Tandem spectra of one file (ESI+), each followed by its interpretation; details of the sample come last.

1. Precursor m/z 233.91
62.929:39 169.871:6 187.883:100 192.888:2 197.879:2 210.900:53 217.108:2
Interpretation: Likely inorganic or metal-containing ion. Confidence 0.80. It comes off at 3.9 min.

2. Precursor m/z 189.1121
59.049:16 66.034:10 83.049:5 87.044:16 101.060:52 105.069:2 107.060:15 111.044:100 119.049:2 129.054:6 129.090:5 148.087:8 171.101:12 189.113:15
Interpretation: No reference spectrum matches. No formula scored well. Low-mass fragments fit 148.087 C8H10N3+, 129.054 C6H9O3+, 107.060 C6H7N2+, 101.060 C5H9O2+, 87.044 C4H7O2+, 66.034 C4H4N+, 59.049 C3H7O+. It comes off at 3.9 min.

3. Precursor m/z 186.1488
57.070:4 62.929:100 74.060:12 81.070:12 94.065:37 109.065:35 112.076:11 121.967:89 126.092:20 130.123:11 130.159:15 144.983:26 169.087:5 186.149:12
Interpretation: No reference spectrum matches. No formula scored well. Low-mass fragments fit 130.159 C8H20N+, 126.092 C7H12NO+, 112.076 C6H10NO+, 81.070 C6H9+, 74.060 C3H8NO+. It comes off at 3.9 min.

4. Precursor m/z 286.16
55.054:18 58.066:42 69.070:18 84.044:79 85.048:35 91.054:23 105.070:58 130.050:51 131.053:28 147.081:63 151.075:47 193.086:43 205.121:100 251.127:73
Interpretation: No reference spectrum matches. No formula scored well. Low-mass fragments fit 105.070 C8H9+, 91.054 C7H7+, 84.044 C4H6NO+, 69.070 C5H9+, 58.066 C3H8N+, 55.054 C4H7+. Commonly read as 91.054 (benzyl or tropylium), 84.044 (glutamate or glutamine fragment), though other structures fit. It comes off at 3.9 min.

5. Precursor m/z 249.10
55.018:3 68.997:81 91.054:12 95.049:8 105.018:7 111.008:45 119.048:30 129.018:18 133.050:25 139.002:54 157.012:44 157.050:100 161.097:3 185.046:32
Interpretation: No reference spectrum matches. No formula scored well. Low-mass fragments fit 91.054 C7H7+. It comes off at 3.9 min.

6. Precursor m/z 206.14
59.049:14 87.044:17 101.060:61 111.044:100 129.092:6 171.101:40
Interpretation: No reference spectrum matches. No formula scored well. Low-mass fragments fit 101.060 C5H9O2+, 87.044 C4H7O2+, 59.049 C3H7O+. It comes off at 3.9 min.

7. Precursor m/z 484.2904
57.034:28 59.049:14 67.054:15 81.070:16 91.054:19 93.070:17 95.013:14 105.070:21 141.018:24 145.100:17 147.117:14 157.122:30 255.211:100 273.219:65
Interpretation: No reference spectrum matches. No formula scored well. Low-mass fragments fit 157.122 C9H17O2+, 147.117 C11H15+, 105.070 C8H9+, 95.013 C5H3O2+, 93.070 C7H9+, 91.054 C7H7+, 81.070 C6H9+, 67.054 C5H7+, 59.049 C3H7O+, 57.034 C3H5O+. Commonly read as 91.054 (benzyl or tropylium), though other structures fit. It comes off at 3.9 min.

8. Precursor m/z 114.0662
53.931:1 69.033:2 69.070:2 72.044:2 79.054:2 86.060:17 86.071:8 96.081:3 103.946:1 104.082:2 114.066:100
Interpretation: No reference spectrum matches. No formula scored well. Low-mass fragments fit 86.071 C3H8N3+, 86.060 C4H8NO+, 72.044 C3H6NO+, 69.070 C5H9+, 69.033 C4H5O+. It comes off at 3.9 min.

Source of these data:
Organism: Homo sapiens
MS platform: Q Exactive
Preparation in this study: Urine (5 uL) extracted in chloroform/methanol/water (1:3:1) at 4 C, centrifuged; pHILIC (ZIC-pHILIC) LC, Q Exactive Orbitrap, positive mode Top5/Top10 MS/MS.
Material: urine
Clinical group: resistant hypertension patients
Smoking: NonSmoker
Method: pHILIC, Q Exactive, positive mode MS/MS
Extract: chloroform/methanol/water (1:3:1)
Study: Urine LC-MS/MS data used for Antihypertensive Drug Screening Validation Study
